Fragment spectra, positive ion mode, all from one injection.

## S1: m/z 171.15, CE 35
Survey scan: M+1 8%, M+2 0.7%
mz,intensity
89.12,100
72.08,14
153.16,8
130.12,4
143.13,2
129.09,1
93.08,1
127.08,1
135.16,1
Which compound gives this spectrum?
Ion formula probably C9H19N2O+. A better scan would help confirm this. It comes off at 1238 s.

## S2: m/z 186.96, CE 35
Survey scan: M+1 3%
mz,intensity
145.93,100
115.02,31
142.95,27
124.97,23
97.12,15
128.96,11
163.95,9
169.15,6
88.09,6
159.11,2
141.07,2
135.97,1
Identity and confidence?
Likely inorganic or metal-containing ion. It comes off at 1201 s.

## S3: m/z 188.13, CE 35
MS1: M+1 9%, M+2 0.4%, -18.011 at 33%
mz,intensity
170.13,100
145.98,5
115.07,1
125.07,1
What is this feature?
Ion formula probably C9H18NO3+. A better scan would help confirm this. It comes off at 1308 s.

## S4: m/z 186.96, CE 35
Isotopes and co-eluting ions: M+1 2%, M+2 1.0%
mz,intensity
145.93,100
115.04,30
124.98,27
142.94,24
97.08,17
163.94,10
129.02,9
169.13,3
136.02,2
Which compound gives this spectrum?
Likely inorganic or metal-containing ion. A better scan would help confirm this. It comes off at 1277 s.

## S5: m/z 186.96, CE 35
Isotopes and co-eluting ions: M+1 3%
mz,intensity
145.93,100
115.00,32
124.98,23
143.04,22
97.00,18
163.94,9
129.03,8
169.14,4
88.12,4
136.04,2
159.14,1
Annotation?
Likely inorganic or metal-containing ion. A better scan would help confirm this. It comes off at 1229 s.

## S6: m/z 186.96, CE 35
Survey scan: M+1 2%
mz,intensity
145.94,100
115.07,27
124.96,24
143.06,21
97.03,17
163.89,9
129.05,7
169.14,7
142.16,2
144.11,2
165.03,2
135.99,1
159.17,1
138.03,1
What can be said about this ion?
Likely inorganic or metal-containing ion. A better scan would help confirm this. It comes off at 1284 s.

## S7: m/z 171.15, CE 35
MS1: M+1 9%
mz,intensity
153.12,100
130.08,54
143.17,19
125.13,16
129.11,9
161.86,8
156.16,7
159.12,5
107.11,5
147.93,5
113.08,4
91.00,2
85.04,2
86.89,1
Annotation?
Ion formula probably C9H19N2O+. A better scan would help confirm this. It comes off at 1205 s.

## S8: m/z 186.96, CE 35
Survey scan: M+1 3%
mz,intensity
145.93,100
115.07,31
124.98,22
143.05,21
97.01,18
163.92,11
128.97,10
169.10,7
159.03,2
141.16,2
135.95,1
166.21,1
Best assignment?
Likely inorganic or metal-containing ion. A better scan would help confirm this. It comes off at 1219 s.

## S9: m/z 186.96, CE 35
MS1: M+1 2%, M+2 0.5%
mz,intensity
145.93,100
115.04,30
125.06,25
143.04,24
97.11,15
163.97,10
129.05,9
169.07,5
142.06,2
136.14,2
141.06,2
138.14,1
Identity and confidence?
Likely inorganic or metal-containing ion. A better scan would help confirm this. It comes off at 1194 s.

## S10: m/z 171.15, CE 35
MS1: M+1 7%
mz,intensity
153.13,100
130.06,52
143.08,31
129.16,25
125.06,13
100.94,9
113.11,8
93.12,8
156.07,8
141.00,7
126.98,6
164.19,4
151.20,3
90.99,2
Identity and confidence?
Ion formula probably C9H19N2O+. A better scan would help confirm this. It comes off at 1227 s.

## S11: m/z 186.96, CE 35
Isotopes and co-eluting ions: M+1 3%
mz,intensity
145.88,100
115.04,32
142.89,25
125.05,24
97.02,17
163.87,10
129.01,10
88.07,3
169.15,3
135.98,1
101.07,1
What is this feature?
Likely inorganic or metal-containing ion. A better scan would help confirm this. It comes off at 1199 s.

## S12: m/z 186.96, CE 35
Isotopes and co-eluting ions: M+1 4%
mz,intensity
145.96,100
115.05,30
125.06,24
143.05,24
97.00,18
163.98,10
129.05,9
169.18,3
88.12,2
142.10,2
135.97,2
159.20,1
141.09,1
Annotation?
Likely inorganic or metal-containing ion. A better scan would help confirm this. It comes off at 1221 s.

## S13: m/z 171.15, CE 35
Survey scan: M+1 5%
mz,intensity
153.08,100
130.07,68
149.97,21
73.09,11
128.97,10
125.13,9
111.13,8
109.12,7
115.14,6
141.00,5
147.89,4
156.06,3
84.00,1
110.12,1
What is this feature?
Ion formula probably C9H19N2O+. A better scan would help confirm this. It comes off at 1244 s.

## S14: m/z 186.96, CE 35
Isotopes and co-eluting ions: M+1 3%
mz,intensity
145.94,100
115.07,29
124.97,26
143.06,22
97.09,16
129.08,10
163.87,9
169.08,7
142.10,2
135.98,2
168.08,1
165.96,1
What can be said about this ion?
Likely inorganic or metal-containing ion. A better scan would help confirm this. It comes off at 1281 s.

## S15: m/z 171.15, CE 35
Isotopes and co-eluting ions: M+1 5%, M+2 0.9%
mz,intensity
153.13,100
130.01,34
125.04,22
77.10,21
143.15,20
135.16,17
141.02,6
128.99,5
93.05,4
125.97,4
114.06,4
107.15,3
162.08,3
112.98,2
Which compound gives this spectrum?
Ion formula probably C9H19N2O+. A better scan would help confirm this. It comes off at 1197 s.

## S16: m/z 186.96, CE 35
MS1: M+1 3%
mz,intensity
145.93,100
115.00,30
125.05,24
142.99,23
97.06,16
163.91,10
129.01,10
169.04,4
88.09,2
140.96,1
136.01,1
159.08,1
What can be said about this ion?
Likely inorganic or metal-containing ion. A better scan would help confirm this. It comes off at 1217 s.

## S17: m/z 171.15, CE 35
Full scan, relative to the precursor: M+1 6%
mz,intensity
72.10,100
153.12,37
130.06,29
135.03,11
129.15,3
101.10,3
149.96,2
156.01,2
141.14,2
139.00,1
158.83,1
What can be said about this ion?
Ion formula probably C9H19N2O+. A better scan would help confirm this. It comes off at 1222 s.

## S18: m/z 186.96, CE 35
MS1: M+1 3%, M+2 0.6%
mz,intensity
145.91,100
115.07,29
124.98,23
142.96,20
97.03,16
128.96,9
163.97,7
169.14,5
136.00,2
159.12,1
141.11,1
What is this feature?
Likely inorganic or metal-containing ion. A better scan would help confirm this. It comes off at 1197 s.

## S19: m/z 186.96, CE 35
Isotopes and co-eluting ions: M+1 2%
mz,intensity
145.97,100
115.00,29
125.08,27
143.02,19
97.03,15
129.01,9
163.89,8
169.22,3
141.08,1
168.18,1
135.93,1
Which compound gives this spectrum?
Likely inorganic or metal-containing ion. A better scan would help confirm this. It comes off at 1215 s.

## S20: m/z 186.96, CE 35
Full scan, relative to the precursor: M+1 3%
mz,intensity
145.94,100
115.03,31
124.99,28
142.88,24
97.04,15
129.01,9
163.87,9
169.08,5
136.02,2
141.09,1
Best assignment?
Likely inorganic or metal-containing ion. A better scan would help confirm this. It comes off at 1207 s.

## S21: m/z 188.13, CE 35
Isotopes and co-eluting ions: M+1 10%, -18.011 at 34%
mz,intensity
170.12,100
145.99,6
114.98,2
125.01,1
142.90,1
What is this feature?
Ion formula probably C9H18NO3+. It comes off at 1305 s.

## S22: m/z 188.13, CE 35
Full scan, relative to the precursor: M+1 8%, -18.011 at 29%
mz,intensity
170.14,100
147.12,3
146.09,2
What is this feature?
Ion formula probably C9H18NO3+. A better scan would help confirm this. It comes off at 1316 s.

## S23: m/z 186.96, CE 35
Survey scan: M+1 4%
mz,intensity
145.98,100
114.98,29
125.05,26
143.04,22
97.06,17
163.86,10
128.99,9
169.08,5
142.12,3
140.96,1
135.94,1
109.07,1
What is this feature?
Likely inorganic or metal-containing ion. A better scan would help confirm this. It comes off at 1209 s.

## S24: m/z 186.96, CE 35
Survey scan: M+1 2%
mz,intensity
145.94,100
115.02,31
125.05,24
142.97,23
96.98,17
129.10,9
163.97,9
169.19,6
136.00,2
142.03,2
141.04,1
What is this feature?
Likely inorganic or metal-containing ion. A better scan would help confirm this. It comes off at 1204 s.

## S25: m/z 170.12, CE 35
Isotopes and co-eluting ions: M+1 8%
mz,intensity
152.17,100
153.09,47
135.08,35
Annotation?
Ion formula probably C9H16NO2+. It comes off at 1311 s.

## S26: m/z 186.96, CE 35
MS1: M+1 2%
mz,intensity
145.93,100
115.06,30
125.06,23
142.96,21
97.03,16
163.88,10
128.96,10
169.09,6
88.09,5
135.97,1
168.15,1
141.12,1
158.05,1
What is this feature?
Likely inorganic or metal-containing ion. A better scan would help confirm this. It comes off at 1227 s.

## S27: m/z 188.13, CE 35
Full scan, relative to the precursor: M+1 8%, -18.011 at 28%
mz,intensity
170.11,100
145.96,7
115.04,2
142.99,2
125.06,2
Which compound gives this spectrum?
Ion formula probably C9H18NO3+. A better scan would help confirm this. It comes off at 1313 s.

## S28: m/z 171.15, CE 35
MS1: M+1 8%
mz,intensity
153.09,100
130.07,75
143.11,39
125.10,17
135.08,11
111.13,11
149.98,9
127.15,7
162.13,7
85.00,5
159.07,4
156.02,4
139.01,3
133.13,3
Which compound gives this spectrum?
Ion formula probably C9H19N2O+. A better scan would help confirm this. It comes off at 1195 s.

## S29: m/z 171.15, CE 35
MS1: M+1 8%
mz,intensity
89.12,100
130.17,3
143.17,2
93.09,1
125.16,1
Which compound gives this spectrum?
Ion formula probably C9H19N2O+. A better scan would help confirm this. It comes off at 1241 s.

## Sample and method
Listed for the study as a whole: Physcomitrium patens, blank sample
Acquired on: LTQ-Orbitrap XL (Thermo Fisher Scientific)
This injection: tissue: gametophore; organism: Physcomitrium patens; strain: Gransden; treatment: 18O treatment
Dataset: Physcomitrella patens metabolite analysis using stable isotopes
